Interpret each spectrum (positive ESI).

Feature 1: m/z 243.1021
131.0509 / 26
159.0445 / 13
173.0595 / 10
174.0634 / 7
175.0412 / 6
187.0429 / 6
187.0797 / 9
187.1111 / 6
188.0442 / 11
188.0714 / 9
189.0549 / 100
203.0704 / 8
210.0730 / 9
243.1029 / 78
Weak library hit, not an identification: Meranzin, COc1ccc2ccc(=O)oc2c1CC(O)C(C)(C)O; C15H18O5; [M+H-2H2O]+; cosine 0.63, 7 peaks. Formula candidates: C15H15O3+, score 0.52. Under C15H15O3+: assigned ions: 203.0704 C12H11O3+, 189.0549 C11H9O3+, 187.1111 C13H15O+, 173.0595 C11H9O2+, 159.0445 C10H7O2+. RT = 8.4 min

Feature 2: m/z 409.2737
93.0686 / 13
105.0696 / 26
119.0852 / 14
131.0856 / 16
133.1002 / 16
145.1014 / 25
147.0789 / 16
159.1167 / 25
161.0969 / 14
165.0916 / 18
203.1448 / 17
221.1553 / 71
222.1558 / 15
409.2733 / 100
Ion formula C27H37O3+; adduct and structure open. This scan alone may not settle the call. RT = 8.1 min

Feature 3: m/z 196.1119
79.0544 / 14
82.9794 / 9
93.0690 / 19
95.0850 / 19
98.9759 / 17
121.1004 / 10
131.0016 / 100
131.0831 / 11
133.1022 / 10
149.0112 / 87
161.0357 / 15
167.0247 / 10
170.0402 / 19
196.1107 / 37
Best ion formula, uncertain: C14H14N+. Some main peaks are unassigned, so the spectrum may be mixed. RT = 8.2 min

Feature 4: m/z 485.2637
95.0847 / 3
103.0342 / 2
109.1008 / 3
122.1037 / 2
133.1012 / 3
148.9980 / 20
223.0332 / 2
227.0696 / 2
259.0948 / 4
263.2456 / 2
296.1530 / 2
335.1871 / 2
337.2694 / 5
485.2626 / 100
[M+Na]+ of C23H43O7P; probably CCCCCC=CCC=CCCCCCCCC(=O)OCC(O)COP(=O)(O)OCC or a near isomer. Class: Glycerophospholipids. Estimated probability 0.72. RT = 8.1 min.
Annotated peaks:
- 485.2626 precursor
- 223.0332 C5H13NaO6P+
- 148.9980 C2H7NaO4P+
- 133.1012 C10H13+
- 109.1008 C8H13+
- 95.0847 C7H11+
Structure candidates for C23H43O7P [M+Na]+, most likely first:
- CCCCCC=CCC=CCCCCCCCC(=O)OCC(O)COP(=O)(O)OCC (72%)
- other (28%)

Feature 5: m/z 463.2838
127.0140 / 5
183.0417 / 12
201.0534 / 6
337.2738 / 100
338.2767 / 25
[M+H]+ of C23H43O7P; a weak lead is CCCCCC=CCC=CCCCCCCCC(=O)OCC(O)COP(=O)(O)OCC or something close to it. Class: Glycerophospholipids. Estimated probability 0.52. RT = 8.1 min.
Annotated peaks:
- 337.2738 C21H37O3+
- 183.0417 C5H12O5P+
Structure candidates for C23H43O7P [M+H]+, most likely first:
- CCCCCC=CCC=CCCCCCCCC(=O)OCC(O)COP(=O)(O)OCC (41%)
- CCCCCC=CCC=CCCCCCCCC(=O)OC(CO)COP(=O)(O)OCC (in silico) (5%)
- other (54%)

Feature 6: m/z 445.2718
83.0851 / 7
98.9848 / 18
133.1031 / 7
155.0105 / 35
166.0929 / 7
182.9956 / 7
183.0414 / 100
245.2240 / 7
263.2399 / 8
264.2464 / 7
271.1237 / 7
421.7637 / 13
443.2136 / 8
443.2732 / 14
Best ion formula, uncertain: C23H42O6P+. This ion alone may not settle the call. Estimated probability 0.57. RT = 8.2 min.
Annotated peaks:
- 183.0414 C5H12O5P+
- 155.0105 C3H8O5P+
- 98.9848 H4O4P+
- 83.0851 C6H11+

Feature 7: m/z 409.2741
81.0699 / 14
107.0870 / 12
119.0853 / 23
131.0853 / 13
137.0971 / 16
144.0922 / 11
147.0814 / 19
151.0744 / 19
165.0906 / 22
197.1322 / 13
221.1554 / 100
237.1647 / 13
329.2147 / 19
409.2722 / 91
Ion formula C27H37O3+; adduct and structure open. This scan alone may not settle the call. RT = 8.2 min

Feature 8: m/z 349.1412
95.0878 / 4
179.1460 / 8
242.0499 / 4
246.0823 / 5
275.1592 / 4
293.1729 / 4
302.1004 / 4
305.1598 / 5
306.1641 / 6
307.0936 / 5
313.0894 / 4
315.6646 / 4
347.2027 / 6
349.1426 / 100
Best ion formula, uncertain: C20H22NaO4+. This scan alone may not settle the call. RT = 8.3 min

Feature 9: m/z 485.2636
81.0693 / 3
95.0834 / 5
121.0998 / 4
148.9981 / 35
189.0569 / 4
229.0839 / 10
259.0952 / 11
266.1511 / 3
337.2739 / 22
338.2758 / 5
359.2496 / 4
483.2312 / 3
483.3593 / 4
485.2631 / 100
[M+Na]+ of C23H43O7P; a weak lead is CCCCCC=CCC=CCCCCCCCC(=O)OCC(O)COP(=O)(O)OCC or something close to it. Class: Glycerophospholipids. Estimated probability 0.68. RT = 8.1 min.
Annotated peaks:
- 485.2631 precursor
- 337.2739 C21H37O3+
- 148.9981 C2H7NaO4P+
- 81.0693 C6H9+
Structure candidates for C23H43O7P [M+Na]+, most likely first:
- CCCCCC=CCC=CCCCCCCCC(=O)OCC(O)COP(=O)(O)OCC (68%)
- other (32%)

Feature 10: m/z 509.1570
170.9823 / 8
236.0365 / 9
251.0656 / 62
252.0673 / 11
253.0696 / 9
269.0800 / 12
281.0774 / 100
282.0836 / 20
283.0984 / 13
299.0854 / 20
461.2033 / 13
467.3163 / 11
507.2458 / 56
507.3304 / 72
Ion formula C29H26NaO7+; adduct and structure open. This scan alone may not settle the call. RT = 8.1 min

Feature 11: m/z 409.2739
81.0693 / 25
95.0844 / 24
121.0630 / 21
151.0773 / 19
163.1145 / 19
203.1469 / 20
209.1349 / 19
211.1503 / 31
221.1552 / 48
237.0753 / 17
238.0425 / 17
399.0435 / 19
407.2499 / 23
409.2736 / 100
Ion formula C27H37O3+; adduct and structure open. This scan alone may not settle the call. Some main peaks are unassigned, so the spectrum may be mixed. RT = 8.3 min

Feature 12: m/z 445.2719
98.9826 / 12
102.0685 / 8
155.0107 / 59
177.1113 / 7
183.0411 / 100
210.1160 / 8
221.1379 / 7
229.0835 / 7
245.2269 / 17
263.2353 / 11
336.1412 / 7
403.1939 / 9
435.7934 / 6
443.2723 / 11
Formula candidates: C23H42O6P+, score 0.35. RT = 8.2 min

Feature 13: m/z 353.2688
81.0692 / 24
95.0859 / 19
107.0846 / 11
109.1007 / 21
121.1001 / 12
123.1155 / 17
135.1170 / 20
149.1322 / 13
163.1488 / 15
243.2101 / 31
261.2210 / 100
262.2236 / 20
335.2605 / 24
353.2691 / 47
A weak lead: MG 18:3, C21H36O4, [M+H]+. Estimated probability 0.55. RT = 8.1 min.
Annotated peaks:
- 353.2691 precursor
- 261.2210 C18H29O+
- 243.2101 C18H27+
- 163.1488 C12H19+
- 149.1322 C11H17+
- 135.1170 C10H15+
- 121.1001 C9H13+
- 109.1007 C8H13+
- 107.0846 C8H11+
- 95.0859 C7H11+
- 81.0692 C6H9+

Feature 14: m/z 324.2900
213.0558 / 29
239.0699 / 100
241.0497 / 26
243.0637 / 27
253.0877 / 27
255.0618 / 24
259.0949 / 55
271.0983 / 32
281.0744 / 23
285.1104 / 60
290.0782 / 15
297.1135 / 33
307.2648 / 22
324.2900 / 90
Best ion formula, uncertain: C20H38NO2+. Some main peaks are unassigned, so the spectrum may be mixed. RT = 8.2 min

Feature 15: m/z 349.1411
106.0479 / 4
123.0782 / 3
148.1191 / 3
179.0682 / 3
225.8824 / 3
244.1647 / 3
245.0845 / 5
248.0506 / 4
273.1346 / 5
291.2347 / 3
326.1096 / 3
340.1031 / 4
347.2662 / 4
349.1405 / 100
Best ion formula, uncertain: C20H22NaO4+. This scan alone may not settle the call. RT = 8.3 min

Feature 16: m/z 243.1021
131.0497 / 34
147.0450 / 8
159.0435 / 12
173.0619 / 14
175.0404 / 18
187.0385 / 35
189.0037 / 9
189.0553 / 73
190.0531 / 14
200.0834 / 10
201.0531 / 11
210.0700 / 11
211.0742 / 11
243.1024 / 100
Ion formula C15H15O3+; adduct and structure open. This scan alone may not settle the call. Estimated probability 0.97. RT = 8.4 min.
Annotated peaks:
- 243.1024 precursor
- 211.0742 C14H11O2+
- 200.0834 C13H12O2+•
- 189.0553 C11H9O3+
- 187.0385 C11H7O3+
- 159.0435 C10H7O2+
- 131.0497 C9H7O+
Structure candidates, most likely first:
- Auraptenol, C=C(C)C(O)Cc1c(OC)ccc2ccc(=O)oc12 as [M+H-H2O]+ (29%)
- Meranzin, COc1ccc2ccc(=O)oc2c1CC(O)C(C)(C)O as [M+H-2H2O]+ (5%)
- Ulopterol, COc1cc2oc(=O)ccc2cc1CC(O)C(C)(C)O as [M+H-2H2O]+ (3%)
- other (63%)

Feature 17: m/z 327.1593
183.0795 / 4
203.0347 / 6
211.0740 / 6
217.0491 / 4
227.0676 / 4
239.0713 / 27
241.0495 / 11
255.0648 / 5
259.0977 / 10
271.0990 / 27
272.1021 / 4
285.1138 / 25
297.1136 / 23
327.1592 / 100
Best ion formula, uncertain: C20H23O4+. This scan alone may not settle the call. RT = 8.2 min

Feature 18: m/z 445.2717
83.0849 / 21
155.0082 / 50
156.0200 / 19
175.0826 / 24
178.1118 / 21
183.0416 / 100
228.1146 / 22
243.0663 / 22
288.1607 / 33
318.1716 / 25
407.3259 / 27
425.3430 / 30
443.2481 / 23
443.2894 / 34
Small ions: 83.0849 C6H11+. RT = 8.1 min

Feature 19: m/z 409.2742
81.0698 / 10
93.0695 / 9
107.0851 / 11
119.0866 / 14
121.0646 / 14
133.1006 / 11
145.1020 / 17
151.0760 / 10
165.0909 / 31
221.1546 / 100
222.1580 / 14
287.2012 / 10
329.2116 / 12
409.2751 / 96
Ion formula C27H37O3+; adduct and structure open. RT = 8.2 min

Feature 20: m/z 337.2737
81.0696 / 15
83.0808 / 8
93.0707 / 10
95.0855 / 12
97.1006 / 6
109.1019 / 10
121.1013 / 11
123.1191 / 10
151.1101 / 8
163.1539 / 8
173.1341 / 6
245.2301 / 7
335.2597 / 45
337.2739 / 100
Ion formula C21H37O3+; adduct and structure open. May be an in-source fragment. RT = 8.1 min

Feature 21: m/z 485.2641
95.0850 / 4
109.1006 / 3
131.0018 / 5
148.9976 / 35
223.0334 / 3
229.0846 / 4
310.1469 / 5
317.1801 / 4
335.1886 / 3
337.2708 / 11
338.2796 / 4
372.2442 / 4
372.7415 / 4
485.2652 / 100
[M+Na]+ of C23H43O7P; probably CCCCCC=CCC=CCCCCCCCC(=O)OCC(O)COP(=O)(O)OCC or a near isomer. Class: Glycerophospholipids. Estimated probability 0.71. RT = 8.1 min.
Annotated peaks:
- 485.2652 precursor
- 337.2708 C19H38NaO3+
- 223.0334 C5H13NaO6P+
- 148.9976 C2H7NaO4P+
- 109.1006 C8H13+
- 95.0850 C7H11+
Structure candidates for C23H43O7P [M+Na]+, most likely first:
- CCCCCC=CCC=CCCCCCCCC(=O)OCC(O)COP(=O)(O)OCC (71%)
- other (29%)

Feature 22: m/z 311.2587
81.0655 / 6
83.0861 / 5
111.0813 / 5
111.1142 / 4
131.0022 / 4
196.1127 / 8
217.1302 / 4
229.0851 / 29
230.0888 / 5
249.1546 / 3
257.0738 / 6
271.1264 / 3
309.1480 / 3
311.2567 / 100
Ion formula C19H35O3+; adduct and structure open. This scan alone may not settle the call. RT = 8.2 min

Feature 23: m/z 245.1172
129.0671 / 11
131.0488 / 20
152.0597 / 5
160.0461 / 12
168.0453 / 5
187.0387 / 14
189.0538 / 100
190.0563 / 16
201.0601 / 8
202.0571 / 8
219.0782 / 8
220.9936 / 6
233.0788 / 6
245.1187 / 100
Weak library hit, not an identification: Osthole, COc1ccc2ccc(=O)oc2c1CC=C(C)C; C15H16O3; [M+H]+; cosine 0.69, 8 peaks. Formula candidates: C15H17O3+, score 0.40. Mass differences fit C4H8 to 189.0538. RT = 8.1 min

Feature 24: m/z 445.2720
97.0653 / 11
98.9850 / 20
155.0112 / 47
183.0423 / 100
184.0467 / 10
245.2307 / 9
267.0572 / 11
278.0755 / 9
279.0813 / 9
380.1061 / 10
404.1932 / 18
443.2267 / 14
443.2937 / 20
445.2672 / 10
Best ion formula, uncertain: C22H41N2O5S+. This scan alone may not settle the call. Estimated probability 0.70. RT = 8.1 min.
Annotated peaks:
- 183.0423 C4H11N2O4S+
- 155.0112 C2H7N2O4S+
- 97.0653 C6H9O+

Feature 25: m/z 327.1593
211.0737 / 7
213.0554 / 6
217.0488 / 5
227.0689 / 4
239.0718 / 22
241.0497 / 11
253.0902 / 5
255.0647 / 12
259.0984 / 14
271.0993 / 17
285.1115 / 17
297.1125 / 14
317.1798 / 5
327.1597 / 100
Ion formula C20H23O4+; adduct and structure open. This scan alone may not settle the call. RT = 8.2 min

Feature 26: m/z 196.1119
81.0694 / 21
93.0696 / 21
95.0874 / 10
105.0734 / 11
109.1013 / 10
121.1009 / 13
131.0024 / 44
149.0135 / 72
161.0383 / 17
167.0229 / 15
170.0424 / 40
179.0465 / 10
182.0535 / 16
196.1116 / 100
Not annotated. RT = 8.2 min

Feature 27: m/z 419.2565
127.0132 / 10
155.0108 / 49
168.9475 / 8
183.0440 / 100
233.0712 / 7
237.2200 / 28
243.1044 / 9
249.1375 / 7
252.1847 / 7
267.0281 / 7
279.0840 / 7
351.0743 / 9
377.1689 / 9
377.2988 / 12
Best ion formula, uncertain: C21H40O6P+. This scan alone may not settle the call. RT = 8.2 min

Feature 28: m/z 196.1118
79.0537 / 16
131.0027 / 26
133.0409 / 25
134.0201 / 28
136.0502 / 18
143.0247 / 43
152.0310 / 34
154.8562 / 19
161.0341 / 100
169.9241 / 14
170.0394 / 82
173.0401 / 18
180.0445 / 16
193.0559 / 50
No annotation. RT = 8.1 min

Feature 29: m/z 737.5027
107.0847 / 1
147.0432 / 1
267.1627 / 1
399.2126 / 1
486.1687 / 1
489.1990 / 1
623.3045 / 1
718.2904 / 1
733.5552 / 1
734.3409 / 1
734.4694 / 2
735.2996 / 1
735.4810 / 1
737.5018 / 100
Best ion formula, uncertain: C36H74NaO13+. This ion alone may not settle the call. RT = 8.3 min

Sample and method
Organism or sample type: Citrus sinensis
Acquired on: maXis 4G
Preparation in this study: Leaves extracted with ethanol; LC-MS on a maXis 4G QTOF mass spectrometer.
Extract: ethanol
Material: leaf
Method: maXis 4G LC-MS
Dataset: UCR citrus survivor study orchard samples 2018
